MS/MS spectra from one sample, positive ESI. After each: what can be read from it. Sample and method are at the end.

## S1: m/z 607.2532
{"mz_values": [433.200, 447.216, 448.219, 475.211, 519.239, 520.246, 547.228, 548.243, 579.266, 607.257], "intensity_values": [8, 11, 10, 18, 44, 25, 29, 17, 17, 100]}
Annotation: Ion formula probably C35H35N4O6+. Retention time: 22.8 min.
Annotated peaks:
- 607.257: precursor
- 519.239: C32H31N4O3+ (C3H4O3 lost)
- 448.219: C26H30N3O4+

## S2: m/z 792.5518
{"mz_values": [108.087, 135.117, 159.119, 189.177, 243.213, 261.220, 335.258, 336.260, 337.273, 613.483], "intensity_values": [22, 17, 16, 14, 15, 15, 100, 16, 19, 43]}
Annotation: Probably PA 42:7, C45H75O8P, as [M+NH4]+. Retention time: 23.2 min.
Annotated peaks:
- 337.273: C21H37O3+
- 335.258: C21H35O3+
- 261.220: C18H29O+
- 135.117: C10H15+

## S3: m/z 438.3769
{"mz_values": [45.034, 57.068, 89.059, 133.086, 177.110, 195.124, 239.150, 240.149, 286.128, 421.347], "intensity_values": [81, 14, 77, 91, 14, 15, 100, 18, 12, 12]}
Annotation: Ion C23H52NO6+, likely [M+NH4]+ of C23H48O6; structure open. Class: Organooxygen compounds. Retention time: 22.9 min.
Possible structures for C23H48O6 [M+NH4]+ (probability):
- 2-[2-[2-[2-(2-tridecoxyethoxy)ethoxy]ethoxy]ethoxy]ethanol, CCCCCCCCCCCCCOCCOCCOCCOCCOCCO: 0.39
- CCCCCCCCCC(CCC)OCCOCCOCCOCCOCCO: 0.04
- CCCCCCCC(CCCCC)OCCOCCOCCOCCOCCO: 0.04
- none of these: 0.53
Annotated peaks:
- 239.150: C10H23O6+
- 195.124: C8H19O5+
- 45.034: C2H5O+

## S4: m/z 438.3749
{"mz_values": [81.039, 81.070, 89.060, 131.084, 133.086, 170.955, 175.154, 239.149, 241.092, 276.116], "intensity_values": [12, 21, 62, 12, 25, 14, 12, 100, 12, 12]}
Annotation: Ion C23H52NO6+, likely [M+NH4]+ of C23H48O6; structure open. This scan alone may not settle the call. Retention time: 22.8 min.
Possible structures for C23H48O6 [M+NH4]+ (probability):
- 2-[2-[2-[2-(2-tridecoxyethoxy)ethoxy]ethoxy]ethoxy]ethanol, CCCCCCCCCCCCCOCCOCCOCCOCCOCCO: 0.25
- none of these: 0.75
Annotated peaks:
- 239.149: C10H23O6+
- 131.084: C10H11+
- 81.070: C6H9+

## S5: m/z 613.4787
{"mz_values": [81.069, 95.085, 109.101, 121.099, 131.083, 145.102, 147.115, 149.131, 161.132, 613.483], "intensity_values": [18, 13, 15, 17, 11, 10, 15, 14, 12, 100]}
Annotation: Ion formula probably C39H65O5+. Retention time: 22.4 min.
Annotated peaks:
- 613.483: precursor
- 161.132: C12H17+
- 147.115: C11H15+
- 145.102: C11H13+
- 109.101: C8H13+
- 95.085: C7H11+
- 81.069: C6H9+

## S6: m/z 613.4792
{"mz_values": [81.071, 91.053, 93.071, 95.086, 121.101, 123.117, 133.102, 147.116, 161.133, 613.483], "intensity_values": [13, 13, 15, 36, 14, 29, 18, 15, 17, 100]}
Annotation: Ion C39H65O5+, likely [M+H]+ of C39H64O5; structure open. Retention time: 23.4 min.
Annotated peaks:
- 613.483: precursor
- 161.133: C12H17+
- 147.116: C11H15+
- 123.117: C9H15+
- 121.101: C9H13+
- 95.086: C7H11+
- 93.071: C7H9+
- 91.053: C7H7+

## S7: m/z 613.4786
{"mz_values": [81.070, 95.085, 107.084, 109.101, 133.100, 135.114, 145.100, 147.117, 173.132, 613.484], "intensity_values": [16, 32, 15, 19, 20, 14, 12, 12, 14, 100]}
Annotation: Ion C39H65O5+, likely [M+H]+ of C39H64O5; structure open. Retention time: 22.3 min.
Annotated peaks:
- 613.484: precursor
- 173.132: C13H17+
- 147.117: C11H15+
- 145.100: C11H13+
- 133.100: C10H13+
- 109.101: C8H13+
- 107.084: C8H11+
- 95.085: C7H11+
- 81.070: C6H9+

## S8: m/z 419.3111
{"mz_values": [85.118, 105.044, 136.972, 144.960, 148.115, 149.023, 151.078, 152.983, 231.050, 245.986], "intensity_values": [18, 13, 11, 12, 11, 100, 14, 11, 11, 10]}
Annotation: The ion is C26H43O4+. This scan alone may not settle the call. Much of the strong signal is not assigned to this ion. Retention time: 22.6 min.

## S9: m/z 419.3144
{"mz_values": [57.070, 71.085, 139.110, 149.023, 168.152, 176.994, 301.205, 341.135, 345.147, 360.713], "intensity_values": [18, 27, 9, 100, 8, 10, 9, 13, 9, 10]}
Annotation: The ion is C26H43O4+. This scan alone may not settle the call. Retention time: 22.6 min.
Annotated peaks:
- 149.023: C8H5O3+
- 139.110: C9H15O+
- 71.085: C5H11+
- 57.070: C4H9+

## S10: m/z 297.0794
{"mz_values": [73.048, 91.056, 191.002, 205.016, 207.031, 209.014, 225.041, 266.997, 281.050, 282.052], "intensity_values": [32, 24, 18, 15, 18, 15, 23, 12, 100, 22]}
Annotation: Ion formula probably C12H13F3N2NaO2+. This scan alone may not settle the call. Retention time: 23.1 min.

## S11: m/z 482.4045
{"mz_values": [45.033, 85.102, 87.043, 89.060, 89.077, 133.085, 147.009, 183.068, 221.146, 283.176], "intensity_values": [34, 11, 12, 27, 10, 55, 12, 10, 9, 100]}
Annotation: Ion C25H56NO7+, likely [M+NH4]+ of C25H52O7; structure open. Class: Organooxygen compounds. Retention time: 23.1 min.
Possible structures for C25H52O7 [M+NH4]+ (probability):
- CCCCCCCCCCCCCOCCOCCOCCOCCOCCOCCO: 0.12
- CCCCCCCCCCCC(C)OCCOCCOCCOCCOCCOCCO (in silico): 0.07
- none of these: 0.81
Annotated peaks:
- 283.176: C12H27O7+
- 87.043: C4H7O2+
- 85.102: C6H13+
- 45.033: C2H5O+

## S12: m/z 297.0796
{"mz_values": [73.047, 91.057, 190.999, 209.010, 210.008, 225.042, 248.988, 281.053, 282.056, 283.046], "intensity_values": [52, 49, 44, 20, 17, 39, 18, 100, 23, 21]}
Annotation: Ion formula probably C12H13F3N2NaO2+. This scan alone may not settle the call. Much of the strong signal is not assigned to this ion. Retention time: 23.1 min.

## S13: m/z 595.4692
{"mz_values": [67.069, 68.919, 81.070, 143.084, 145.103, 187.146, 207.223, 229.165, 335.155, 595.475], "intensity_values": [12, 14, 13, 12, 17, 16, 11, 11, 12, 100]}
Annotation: Ion formula probably C39H63O4+. This scan alone may not settle the call. Retention time: 22.8 min.

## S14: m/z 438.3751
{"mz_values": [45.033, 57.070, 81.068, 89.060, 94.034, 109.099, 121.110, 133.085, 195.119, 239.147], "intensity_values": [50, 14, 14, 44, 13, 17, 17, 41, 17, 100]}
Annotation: Ion formula probably C23H52NO6+. This scan alone may not settle the call. Retention time: 22.9 min.

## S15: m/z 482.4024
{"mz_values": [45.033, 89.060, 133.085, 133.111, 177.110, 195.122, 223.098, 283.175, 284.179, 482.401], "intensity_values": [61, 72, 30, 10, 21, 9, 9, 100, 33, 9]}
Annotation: Ion C25H56NO7+, likely [M+NH4]+ of C25H52O7; structure open. Class: Organooxygen compounds. Retention time: 22.9 min.
Possible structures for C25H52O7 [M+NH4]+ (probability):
- CCCCCCCCCCCCCOCCOCCOCCOCCOCCOCCO: 0.12
- CCCCCCCCCCCC(C)OCCOCCOCCOCCOCCOCCO (in silico): 0.07
- none of these: 0.81
Annotated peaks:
- 482.401: precursor
- 283.175: C12H27O7+
- 195.122: C8H19O5+
- 45.033: C2H5O+

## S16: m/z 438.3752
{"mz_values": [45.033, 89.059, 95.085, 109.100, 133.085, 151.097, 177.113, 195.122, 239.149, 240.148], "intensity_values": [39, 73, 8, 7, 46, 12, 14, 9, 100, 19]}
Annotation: Ion formula probably C23H52NO6+. Retention time: 23.0 min.
Possible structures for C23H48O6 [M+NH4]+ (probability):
- 2-[2-[2-[2-(2-tridecoxyethoxy)ethoxy]ethoxy]ethoxy]ethanol, CCCCCCCCCCCCCOCCOCCOCCOCCOCCO: 0.39
- none of these: 0.61
Annotated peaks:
- 239.149: C10H23O6+
- 195.122: C8H19O5+
- 151.097: C6H15O4+
- 109.100: C8H13+
- 95.085: C7H11+
- 45.033: C2H5O+

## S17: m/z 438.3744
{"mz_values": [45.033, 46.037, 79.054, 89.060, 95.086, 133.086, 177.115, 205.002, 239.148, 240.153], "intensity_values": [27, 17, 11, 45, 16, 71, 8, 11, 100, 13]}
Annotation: Ion formula probably C23H52NO6+. This scan alone may not settle the call. Retention time: 23.0 min.
Possible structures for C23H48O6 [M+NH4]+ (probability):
- 2-[2-[2-[2-(2-tridecoxyethoxy)ethoxy]ethoxy]ethoxy]ethanol, CCCCCCCCCCCCCOCCOCCOCCOCCOCCO: 0.25
- none of these: 0.75
Annotated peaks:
- 239.148: C10H23O6+
- 95.086: C7H11+
- 79.054: C6H7+
- 45.033: C2H5O+

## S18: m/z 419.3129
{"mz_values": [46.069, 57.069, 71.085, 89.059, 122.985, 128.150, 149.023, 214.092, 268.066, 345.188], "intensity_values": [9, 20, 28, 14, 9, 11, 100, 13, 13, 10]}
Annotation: Ion C26H43O4+, likely [M+H]+ of C26H42O4; structure open. Class: Benzene and substituted derivatives. Retention time: 23.7 min.
Possible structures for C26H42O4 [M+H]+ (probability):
- Diisononyl phthalate, CC(C)CCCCCCOC(=O)c1ccccc1C(=O)OCCCCCCC(C)C: 0.13
- Octyl decyl phthalate, CCCCCCCCCCOC(=O)c1ccccc1C(=O)OCCCCCCCC: 0.06
- bis(2,6-dimethylheptyl) benzene-1,2-dicarboxylate, CC(C)CCCC(C)COC(=O)c1ccccc1C(=O)OCC(C)CCCC(C)C: 0.03
- none of these: 0.78
Annotated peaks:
- 149.023: C8H5O3+
- 71.085: C5H11+
- 57.069: C4H9+

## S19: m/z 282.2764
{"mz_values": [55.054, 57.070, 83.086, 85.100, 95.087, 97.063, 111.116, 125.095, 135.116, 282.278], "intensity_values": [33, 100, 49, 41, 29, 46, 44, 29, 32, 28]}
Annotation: Ion formula probably C18H36NO+. Retention time: 23.9 min.
Annotated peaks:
- 282.278: precursor
- 135.116: C10H15+
- 125.095: C8H13O+
- 111.116: C8H15+
- 95.087: C7H11+
- 85.100: C6H13+
- 83.086: C6H11+
- 57.070: C4H9+
- 55.054: C4H7+

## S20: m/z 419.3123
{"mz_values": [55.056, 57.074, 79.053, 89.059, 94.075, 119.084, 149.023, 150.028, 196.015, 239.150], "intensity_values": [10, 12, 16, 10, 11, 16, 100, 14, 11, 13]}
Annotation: Ion formula probably C26H43O4+. Retention time: 22.9 min.
Possible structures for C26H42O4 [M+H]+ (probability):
- Diisononyl phthalate, CC(C)CCCCCCOC(=O)c1ccccc1C(=O)OCCCCCCC(C)C: 0.10
- none of these: 0.90
Annotated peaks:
- 149.023: C8H5O3+
- 119.084: C9H11+
- 79.053: C6H7+

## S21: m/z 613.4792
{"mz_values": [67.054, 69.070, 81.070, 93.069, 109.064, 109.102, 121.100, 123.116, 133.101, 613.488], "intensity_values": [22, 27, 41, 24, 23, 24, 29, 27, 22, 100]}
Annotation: Candidate ion formulas, none certain: C39H65O5+, score 0.56. Top candidate: [M+H]+ of C39H64O5. If C39H65O5+: peaks explained: 133.101 C10H13+, 123.116 C9H15+, 121.100 C9H13+, 109.102 C8H13+, 109.064 C7H9O+, 93.069 C7H9+, 81.070 C6H9+, 69.070 C5H9+, 67.054 C5H7+. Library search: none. Retention time: 23.4 min.

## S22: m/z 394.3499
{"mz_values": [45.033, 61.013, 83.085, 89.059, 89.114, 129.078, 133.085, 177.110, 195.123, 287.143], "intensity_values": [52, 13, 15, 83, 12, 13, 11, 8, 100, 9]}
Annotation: Ion C21H48NO5+, likely [M+NH4]+ of C21H44O5; structure open. Class: Organooxygen compounds. This scan alone may not settle the call. Retention time: 22.9 min.
Possible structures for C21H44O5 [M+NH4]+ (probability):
- 2-[2-[2-(2-tridecoxyethoxy)ethoxy]ethoxy]ethanol, CCCCCCCCCCCCCOCCOCCOCCOCCO: 0.14
- CCCCCCCCCCCC(C)OCCOCCOCCOCCO (in silico): 0.03
- none of these: 0.83
Annotated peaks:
- 195.123: C8H19O5+
- 83.085: C6H11+
- 45.033: C2H5O+

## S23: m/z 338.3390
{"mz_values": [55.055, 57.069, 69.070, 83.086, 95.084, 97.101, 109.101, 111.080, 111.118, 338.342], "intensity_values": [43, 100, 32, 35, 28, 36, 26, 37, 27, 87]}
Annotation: Probably FA 22:1 amide, C22H43NO, as [M+H]+. Retention time: 23.5 min.
Annotated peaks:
- 338.342: precursor
- 111.118: C8H15+
- 111.080: C7H11O+
- 109.101: C8H13+
- 97.101: C7H13+
- 83.086: C6H11+
- 69.070: C5H9+
- 57.069: C4H9+
- 55.055: C4H7+

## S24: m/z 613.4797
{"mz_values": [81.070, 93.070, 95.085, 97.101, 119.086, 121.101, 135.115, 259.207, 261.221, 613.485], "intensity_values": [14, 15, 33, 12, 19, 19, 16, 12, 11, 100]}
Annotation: Ion formula probably C39H65O5+. Retention time: 22.4 min.
Annotated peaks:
- 613.485: precursor
- 261.221: C18H29O+
- 135.115: C10H15+
- 121.101: C9H13+
- 119.086: C9H11+
- 97.101: C7H13+
- 95.085: C7H11+
- 93.070: C7H9+
- 81.070: C6H9+

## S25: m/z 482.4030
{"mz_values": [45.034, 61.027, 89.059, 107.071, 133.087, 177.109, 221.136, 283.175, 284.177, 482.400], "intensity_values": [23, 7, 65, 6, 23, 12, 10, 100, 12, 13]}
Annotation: Ion C25H56NO7+, likely [M+NH4]+ of C25H52O7; structure open. Retention time: 22.9 min.
Possible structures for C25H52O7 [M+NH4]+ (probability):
- CCCCCCCCCCCCCOCCOCCOCCOCCOCCOCCO: 0.12
- CCCCCCCCCCCC(C)OCCOCCOCCOCCOCCOCCO (in silico): 0.07
- none of these: 0.81
Annotated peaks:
- 482.400: precursor
- 283.175: C12H27O7+
- 107.071: C4H11O3+
- 61.027: C2H5O2+
- 45.034: C2H5O+

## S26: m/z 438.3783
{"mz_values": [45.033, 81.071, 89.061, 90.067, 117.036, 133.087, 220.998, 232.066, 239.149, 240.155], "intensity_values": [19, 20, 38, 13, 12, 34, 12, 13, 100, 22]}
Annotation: Ion formula probably C23H52NO6+. This scan alone may not settle the call. Retention time: 23.2 min.
Possible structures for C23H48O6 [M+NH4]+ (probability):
- 2-[2-[2-[2-(2-tridecoxyethoxy)ethoxy]ethoxy]ethoxy]ethanol, CCCCCCCCCCCCCOCCOCCOCCOCCOCCO: 0.24
- CCCCCCCCCC(CCC)OCCOCCOCCOCCOCCO: 0.03
- none of these: 0.73
Annotated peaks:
- 239.149: C10H23O6+
- 81.071: C6H9+
- 45.033: C2H5O+

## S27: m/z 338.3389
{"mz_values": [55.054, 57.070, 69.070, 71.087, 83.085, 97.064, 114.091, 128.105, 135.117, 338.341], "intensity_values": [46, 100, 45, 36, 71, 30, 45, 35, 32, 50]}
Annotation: Probably FA 22:1 amide, C22H43NO, as [M+H]+. Retention time: 23.6 min.
Annotated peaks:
- 338.341: precursor
- 135.117: C10H15+
- 128.105: C7H14NO+
- 114.091: C6H12NO+
- 97.064: C6H9O+
- 83.085: C6H11+
- 69.070: C5H9+
- 57.070: C4H9+
- 55.054: C4H7+

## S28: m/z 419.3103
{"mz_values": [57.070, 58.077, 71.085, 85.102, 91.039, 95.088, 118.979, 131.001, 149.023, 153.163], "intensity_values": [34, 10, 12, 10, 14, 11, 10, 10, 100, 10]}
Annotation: Ion C26H43O4+, likely [M+H]+ of C26H42O4; structure open. Class: Benzene and substituted derivatives. This scan alone may not settle the call. Retention time: 22.8 min.
Possible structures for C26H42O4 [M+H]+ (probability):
- Diisononyl phthalate, CC(C)CCCCCCOC(=O)c1ccccc1C(=O)OCCCCCCC(C)C: 0.15
- Bis(3,5,5-trimethylhexyl) phthalate, CC(CCOC(=O)c1ccccc1C(=O)OCCC(C)CC(C)(C)C)CC(C)(C)C: 0.03
- bis(4,6-dimethylheptyl) benzene-1,2-dicarboxylate, CC(C)CC(C)CCCOC(=O)c1ccccc1C(=O)OCCCC(C)CC(C)C: 0.03
- Octyl decyl phthalate, CCCCCCCCCCOC(=O)c1ccccc1C(=O)OCCCCCCCC: 0.03
- none of these: 0.76
Annotated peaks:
- 153.163: C11H21+
- 149.023: C8H5O3+
- 91.039: C3H7O3+
- 71.085: C5H11+
- 57.070: C4H9+

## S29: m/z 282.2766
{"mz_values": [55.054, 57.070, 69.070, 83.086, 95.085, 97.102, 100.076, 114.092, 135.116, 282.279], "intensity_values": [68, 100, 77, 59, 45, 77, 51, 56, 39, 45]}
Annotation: A weak lead: FA 18:1 amide, C18H35NO, [M+H]+. Retention time: 23.9 min.
Annotated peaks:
- 282.279: precursor
- 135.116: C10H15+
- 114.092: C6H12NO+
- 100.076: C5H10NO+
- 97.102: C7H13+
- 95.085: C7H11+
- 83.086: C6H11+
- 69.070: C5H9+
- 57.070: C4H9+
- 55.054: C4H7+

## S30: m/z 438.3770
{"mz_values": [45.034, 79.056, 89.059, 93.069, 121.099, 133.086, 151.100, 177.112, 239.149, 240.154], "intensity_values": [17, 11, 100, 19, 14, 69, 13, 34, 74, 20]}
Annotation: Ion formula probably C23H52NO6+. Retention time: 22.9 min.
Possible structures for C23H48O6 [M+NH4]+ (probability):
- 2-[2-[2-[2-(2-tridecoxyethoxy)ethoxy]ethoxy]ethoxy]ethanol, CCCCCCCCCCCCCOCCOCCOCCOCCOCCO: 0.39
- none of these: 0.61
Annotated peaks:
- 239.149: C10H23O6+
- 151.100: C9H13NO+•
- 93.069: C7H9+
- 45.034: C2H5O+

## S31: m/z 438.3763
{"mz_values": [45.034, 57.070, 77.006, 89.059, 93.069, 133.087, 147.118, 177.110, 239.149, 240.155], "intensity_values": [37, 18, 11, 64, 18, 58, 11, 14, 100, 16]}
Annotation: Ion formula probably C23H52NO6+. Retention time: 23.0 min.
Possible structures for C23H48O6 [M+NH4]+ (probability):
- 2-[2-[2-[2-(2-tridecoxyethoxy)ethoxy]ethoxy]ethoxy]ethanol, CCCCCCCCCCCCCOCCOCCOCCOCCOCCO: 0.11
- none of these: 0.89
Annotated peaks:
- 239.149: C10H23O6+
- 93.069: C7H9+
- 57.070: C4H9+
- 45.034: C2H5O+

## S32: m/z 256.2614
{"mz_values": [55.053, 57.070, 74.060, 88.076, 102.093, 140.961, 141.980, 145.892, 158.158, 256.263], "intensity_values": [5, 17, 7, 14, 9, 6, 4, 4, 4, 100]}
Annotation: [M+H]+ of C16H33NO; a weak lead is Palmitamide, CCCCCCCCCCCCCCCC(N)=O or something close to it. Retention time: 23.3 min.

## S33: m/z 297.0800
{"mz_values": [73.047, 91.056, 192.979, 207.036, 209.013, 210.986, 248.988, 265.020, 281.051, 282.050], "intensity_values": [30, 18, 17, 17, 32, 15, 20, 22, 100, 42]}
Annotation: Ion formula probably C12H13F3N2NaO2+. This scan alone may not settle the call. Retention time: 23.0 min.

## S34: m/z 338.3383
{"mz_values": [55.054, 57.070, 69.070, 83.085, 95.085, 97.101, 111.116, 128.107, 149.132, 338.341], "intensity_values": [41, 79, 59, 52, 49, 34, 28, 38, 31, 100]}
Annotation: Probably FA 22:1 amide, C22H43NO, as [M+H]+. Retention time: 23.6 min.
Annotated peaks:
- 338.341: precursor
- 149.132: C11H17+
- 128.107: C7H14NO+
- 111.116: C8H15+
- 97.101: C7H13+
- 95.085: C7H11+
- 83.085: C6H11+
- 69.070: C5H9+
- 57.070: C4H9+
- 55.054: C4H7+

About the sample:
MS platform: Bruker Daltonics maXis series
Run type: pooled QC
Method: diluted 1:10 injection, positive mode
Dataset: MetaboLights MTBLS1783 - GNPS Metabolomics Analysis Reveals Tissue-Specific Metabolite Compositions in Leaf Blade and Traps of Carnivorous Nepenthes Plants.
